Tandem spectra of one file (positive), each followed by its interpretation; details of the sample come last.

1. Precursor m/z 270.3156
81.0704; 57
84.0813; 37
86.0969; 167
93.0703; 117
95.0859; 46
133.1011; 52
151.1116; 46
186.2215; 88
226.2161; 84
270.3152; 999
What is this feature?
Ion formula probably C18H40N+. This scan alone may not settle the call. RT 3.6 min.

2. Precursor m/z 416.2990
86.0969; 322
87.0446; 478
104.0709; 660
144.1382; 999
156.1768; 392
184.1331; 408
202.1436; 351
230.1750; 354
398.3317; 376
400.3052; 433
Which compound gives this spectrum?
Small ions: 104.0709 C4H10NO2+, 87.0446 C4H7O2+, 86.0969 C5H12N+. Possible markers: 86.0969 (leucine or isoleucine immonium). Tentative formulas, best first: C22H42NO6+ (74% of fragment height). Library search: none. RT 3.6 min.

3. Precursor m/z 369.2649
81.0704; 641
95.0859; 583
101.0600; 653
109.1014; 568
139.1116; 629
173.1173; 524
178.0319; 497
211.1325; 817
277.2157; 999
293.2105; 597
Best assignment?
Small ions: 109.1014 C8H13+, 101.0600 C5H9O2+, 95.0859 C7H11+, 81.0704 C6H9+. No confident formula. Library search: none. RT 3.5 min.

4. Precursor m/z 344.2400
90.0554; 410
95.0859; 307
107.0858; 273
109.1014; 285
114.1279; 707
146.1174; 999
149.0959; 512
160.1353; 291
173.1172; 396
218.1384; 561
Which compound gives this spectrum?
Small ions: 114.1279 C7H16N+, 109.1014 C8H13+, 107.0858 C8H11+, 95.0859 C7H11+, 90.0554 C3H8NO2+. No confident formula. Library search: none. RT 3.6 min.

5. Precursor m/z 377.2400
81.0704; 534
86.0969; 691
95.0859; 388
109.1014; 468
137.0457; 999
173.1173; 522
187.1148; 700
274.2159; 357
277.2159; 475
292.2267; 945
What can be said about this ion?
Small ions: 109.1014 C8H13+, 95.0859 C7H11+, 86.0969 C5H12N+, 81.0704 C6H9+. Possible markers: 86.0969 (leucine or isoleucine immonium). No confident formula. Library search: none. RT 3.7 min.

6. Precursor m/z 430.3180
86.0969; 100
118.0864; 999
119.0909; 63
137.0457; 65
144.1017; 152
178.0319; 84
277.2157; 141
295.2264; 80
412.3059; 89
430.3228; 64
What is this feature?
Small ions: 118.0864 C5H12NO2+, 86.0969 C5H12N+. Tentative formulas, best first: C23H44NO6+ (80% of fragment height). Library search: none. RT 3.6 min.

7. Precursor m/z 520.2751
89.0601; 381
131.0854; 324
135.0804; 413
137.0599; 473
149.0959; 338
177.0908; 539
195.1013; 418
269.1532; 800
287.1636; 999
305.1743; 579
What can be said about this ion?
Composition C24H42NO11+; not identified further. RT 3.6 min.
Peak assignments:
  89.0601 C4H9O2+
  131.0854 C10H11+
  135.0804 C9H11O+
  137.0599 C8H9O2+
  149.0959 C10H13O+
  177.0908 C11H13O2+
  195.1013 C11H15O3+
  269.1532 C18H21O2+

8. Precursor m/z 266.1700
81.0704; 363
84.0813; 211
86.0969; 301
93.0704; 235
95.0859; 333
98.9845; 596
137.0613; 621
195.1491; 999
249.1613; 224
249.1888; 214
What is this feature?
Small ions: 95.0859 C7H11+, 93.0704 C7H9+, 86.0969 C5H12N+, 84.0813 C5H10N+, 81.0704 C6H9+. Possible markers: 86.0969 (leucine or isoleucine immonium), 84.0813 (lysine or pipecolate immonium). No confident formula. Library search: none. RT 3.7 min.

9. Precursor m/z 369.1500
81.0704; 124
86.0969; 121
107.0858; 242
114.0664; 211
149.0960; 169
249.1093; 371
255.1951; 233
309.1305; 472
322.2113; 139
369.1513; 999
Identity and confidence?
Precursor loses C2H4O2 to 309.1305. Small ions: 107.0858 C8H11+, 86.0969 C5H12N+, 81.0704 C6H9+. Possible markers: 86.0969 (leucine or isoleucine immonium). No confident formula. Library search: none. RT 3.6 min.

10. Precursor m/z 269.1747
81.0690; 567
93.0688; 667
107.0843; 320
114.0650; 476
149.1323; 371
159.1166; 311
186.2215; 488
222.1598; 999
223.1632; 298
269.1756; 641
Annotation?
Small ions: 149.1323 C11H17+. No confident formula. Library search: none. RT 3.6 min.

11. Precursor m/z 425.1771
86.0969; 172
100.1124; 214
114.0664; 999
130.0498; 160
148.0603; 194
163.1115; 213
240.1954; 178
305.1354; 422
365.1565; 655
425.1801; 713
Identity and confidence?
Precursor loses C2H4O2 to 365.1565. Small ions: 130.0498 C5H8NO3+, 100.1124 C6H14N+, 86.0969 C5H12N+. Possible markers: 86.0969 (leucine or isoleucine immonium). No confident formula. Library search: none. RT 3.7 min.

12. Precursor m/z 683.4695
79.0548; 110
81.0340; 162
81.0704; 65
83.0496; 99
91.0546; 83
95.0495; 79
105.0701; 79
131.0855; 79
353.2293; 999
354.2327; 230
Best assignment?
Small ions: 131.0855 C10H11+, 105.0701 C8H9+, 95.0495 C6H7O+, 91.0546 C7H7+, 83.0496 C5H7O+, 81.0704 C6H9+, 81.0340 C5H5O+, 79.0548 C6H7+. Tentative formulas, best first: C36H68NaO10+ (100% of fragment height). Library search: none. RT 3.8 min.

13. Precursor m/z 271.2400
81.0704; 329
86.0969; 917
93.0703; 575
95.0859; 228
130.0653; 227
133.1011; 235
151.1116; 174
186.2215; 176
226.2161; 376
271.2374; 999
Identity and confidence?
Small ions: 133.1011 C10H13+, 95.0859 C7H11+, 93.0703 C7H9+, 86.0969 C5H12N+, 81.0704 C6H9+. Possible markers: 86.0969 (leucine or isoleucine immonium). No confident formula. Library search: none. RT 3.6 min.

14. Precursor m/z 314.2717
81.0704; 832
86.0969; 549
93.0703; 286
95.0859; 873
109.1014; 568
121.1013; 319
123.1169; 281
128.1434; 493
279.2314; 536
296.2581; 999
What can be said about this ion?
Small ions: 109.1014 C8H13+, 95.0859 C7H11+, 93.0703 C7H9+, 86.0969 C5H12N+, 81.0704 C6H9+. Possible markers: 86.0969 (leucine or isoleucine immonium). No confident formula. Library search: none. RT 3.6 min.

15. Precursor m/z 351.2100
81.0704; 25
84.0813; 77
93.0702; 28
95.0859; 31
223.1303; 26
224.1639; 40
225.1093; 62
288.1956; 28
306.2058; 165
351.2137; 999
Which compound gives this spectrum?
Small ions: 95.0859 C7H11+, 93.0702 C7H9+, 84.0813 C5H10N+, 81.0704 C6H9+. Possible markers: 84.0813 (lysine or pipecolate immonium). No confident formula. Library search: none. RT 3.7 min.

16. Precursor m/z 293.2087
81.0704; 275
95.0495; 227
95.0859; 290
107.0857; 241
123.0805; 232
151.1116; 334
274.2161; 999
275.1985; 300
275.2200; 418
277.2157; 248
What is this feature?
Ion formula probably C18H29O3+. This scan alone may not settle the call. RT 3.6 min.
Peak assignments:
  81.0704 C6H9+
  95.0495 C6H7O+
  95.0859 C7H11+
  107.0857 C8H11+
  123.0805 C8H11O+
  151.1116 C10H15O+

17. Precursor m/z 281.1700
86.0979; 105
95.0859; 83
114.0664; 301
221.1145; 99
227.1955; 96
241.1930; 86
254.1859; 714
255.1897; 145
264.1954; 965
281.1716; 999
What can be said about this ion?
Small ions: 95.0859 C7H11+. No confident formula. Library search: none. RT 3.6 min.

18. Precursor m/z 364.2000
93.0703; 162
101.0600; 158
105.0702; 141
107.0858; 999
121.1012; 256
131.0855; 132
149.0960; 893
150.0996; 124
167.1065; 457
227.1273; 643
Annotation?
Small ions: 131.0855 C10H11+, 121.1012 C9H13+, 107.0858 C8H11+, 105.0702 C8H9+, 101.0600 C5H9O2+, 93.0703 C7H9+. No confident formula. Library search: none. RT 3.6 min.

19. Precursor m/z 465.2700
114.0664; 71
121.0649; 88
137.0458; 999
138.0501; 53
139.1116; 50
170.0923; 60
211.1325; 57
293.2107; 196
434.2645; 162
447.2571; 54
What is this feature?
Small ions: 170.0923 C7H12N3O2+. Tentative formulas, best first: C23H37N4O6+ (85% of fragment height). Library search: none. RT 3.7 min.

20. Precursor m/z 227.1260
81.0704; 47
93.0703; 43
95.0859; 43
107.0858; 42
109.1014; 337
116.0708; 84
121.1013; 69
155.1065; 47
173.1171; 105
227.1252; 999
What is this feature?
Small ions: 121.1013 C9H13+. No confident formula. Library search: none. RT 3.6 min.

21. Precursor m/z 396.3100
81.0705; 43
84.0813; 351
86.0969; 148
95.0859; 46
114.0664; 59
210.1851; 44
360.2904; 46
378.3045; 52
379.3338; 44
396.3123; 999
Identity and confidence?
Ion formula probably C23H42NO4+. RT 3.8 min.
Peak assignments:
  81.0705 C6H9+
  84.0813 C5H10N+
  86.0969 C5H12N+
  95.0859 C7H11+
  210.1851 C13H24NO+
  360.2904 C23H38NO2+
  396.3123 precursor

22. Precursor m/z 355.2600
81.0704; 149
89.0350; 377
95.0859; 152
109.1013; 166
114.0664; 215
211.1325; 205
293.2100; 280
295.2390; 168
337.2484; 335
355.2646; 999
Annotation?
Precursor loses C2H4O2 to 295.2390. Tentative formulas, best first: C19H35N2O4+ (86% of fragment height). Top candidate: [M+H]+ of C19H34N2O4. If C19H35N2O4+: fragment formulas: 337.2484 C19H33N2O3+, 295.2390 C17H31N2O2+, 293.2100 C18H29O3+, 211.1325 C12H19O3+, 109.1013 C8H13+, 95.0859 C7H11+, 89.0350 C2H5N2O2+, 81.0704 C6H9+. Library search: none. RT 3.7 min.

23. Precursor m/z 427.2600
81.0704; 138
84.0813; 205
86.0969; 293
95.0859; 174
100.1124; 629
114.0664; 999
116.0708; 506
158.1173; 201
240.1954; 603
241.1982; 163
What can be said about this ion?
Small ions: 116.0708 C5H10NO2+, 100.1124 C6H14N+, 95.0859 C7H11+, 86.0969 C5H12N+, 84.0813 C5H10N+, 81.0704 C6H9+. Possible markers: 86.0969 (leucine or isoleucine immonium), 84.0813 (lysine or pipecolate immonium). No confident formula. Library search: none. RT 3.7 min.

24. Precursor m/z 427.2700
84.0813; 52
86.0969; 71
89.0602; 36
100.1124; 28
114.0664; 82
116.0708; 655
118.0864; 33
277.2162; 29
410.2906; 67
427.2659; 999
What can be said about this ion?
Small ions: 118.0864 C5H12NO2+, 116.0708 C5H10NO2+, 89.0602 C4H9O2+, 86.0969 C5H12N+, 84.0813 C5H10N+. Tentative formulas, best first: C24H35N4O3+ (94% of fragment height). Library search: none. RT 3.6 min.

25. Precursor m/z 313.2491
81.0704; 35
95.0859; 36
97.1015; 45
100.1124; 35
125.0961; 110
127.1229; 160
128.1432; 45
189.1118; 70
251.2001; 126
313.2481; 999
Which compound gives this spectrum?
Tentative formulas, best first: C17H33N2O3+ (89% of fragment height). Top candidate: [M+H]+ of C17H32N2O3. If C17H33N2O3+: fragment formulas: 251.2001 C16H27O2+, 128.1432 C8H18N+, 127.1229 C7H15N2+, 125.0961 C8H13O+, 100.1124 C6H14N+, 97.1015 C7H13+, 95.0859 C7H11+, 81.0704 C6H9+. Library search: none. RT 3.6 min.

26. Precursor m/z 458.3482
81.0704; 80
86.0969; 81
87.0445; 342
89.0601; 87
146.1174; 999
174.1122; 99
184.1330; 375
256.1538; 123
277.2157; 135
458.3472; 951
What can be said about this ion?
Tentative formulas, best first: C25H48NO6+ (87% of fragment height). Top candidate: [M+H]+ of C25H47NO6. If C25H48NO6+: assigned ions: 256.1538 C13H22NO4+, 184.1330 C10H18NO2+, 174.1122 C8H16NO3+, 146.1174 C7H16NO2+, 87.0445 C4H7O2+, 86.0969 C5H12N+, 81.0704 C6H9+. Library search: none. RT 3.6 min.

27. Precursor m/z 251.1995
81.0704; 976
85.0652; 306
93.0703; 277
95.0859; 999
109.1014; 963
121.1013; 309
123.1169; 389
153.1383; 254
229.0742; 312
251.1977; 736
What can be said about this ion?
Small ions: 123.1169 C9H15+, 121.1013 C9H13+, 109.1014 C8H13+, 95.0859 C7H11+, 93.0703 C7H9+, 85.0652 C5H9O+, 81.0704 C6H9+. No confident formula. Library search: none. RT 3.7 min.

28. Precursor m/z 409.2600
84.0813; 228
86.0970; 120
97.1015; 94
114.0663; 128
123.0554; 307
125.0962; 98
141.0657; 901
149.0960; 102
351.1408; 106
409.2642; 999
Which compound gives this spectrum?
Small ions: 141.0657 C6H9N2O2+, 97.1015 C7H13+, 86.0970 C5H12N+, 84.0813 C5H10N+. Possible markers: 84.0813 (lysine or pipecolate immonium). Tentative formulas, best first: C24H33N4O2+ (77% of fragment height). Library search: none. RT 3.6 min.

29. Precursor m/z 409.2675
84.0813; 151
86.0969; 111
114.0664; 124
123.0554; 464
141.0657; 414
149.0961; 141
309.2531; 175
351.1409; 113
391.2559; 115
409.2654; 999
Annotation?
Tentative formulas, best first: C22H37N2O5+ (72% of fragment height). If C22H37N2O5+: peaks explained: 309.2531 C18H33N2O2+, 149.0961 C10H13O+, 141.0657 C6H9N2O2+, 123.0554 C6H7N2O+, 86.0969 C5H12N+, 84.0813 C5H10N+. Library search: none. RT 3.7 min.

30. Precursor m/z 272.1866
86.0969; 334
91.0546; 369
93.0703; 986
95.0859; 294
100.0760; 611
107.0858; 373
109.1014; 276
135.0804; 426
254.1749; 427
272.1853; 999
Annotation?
Ion formula probably C14H26NO4+. RT 3.5 min.
Peak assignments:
  86.0969 C5H12N+
  91.0546 C7H7+
  93.0703 C7H9+
  95.0859 C7H11+
  100.0760 C5H10NO+
  107.0858 C8H11+
  109.1014 C8H13+
  135.0804 C9H11O+
  254.1749 C14H24NO3+
  272.1853 precursor

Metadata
Organism or sample type: Homo sapiens
Acquired on: Q Exactive
Preparation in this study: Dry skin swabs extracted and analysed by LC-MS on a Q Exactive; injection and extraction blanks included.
Run details: clinical group: post rupture; material: skin swab, left hip (dry swab); time: 16 days since placement
Study: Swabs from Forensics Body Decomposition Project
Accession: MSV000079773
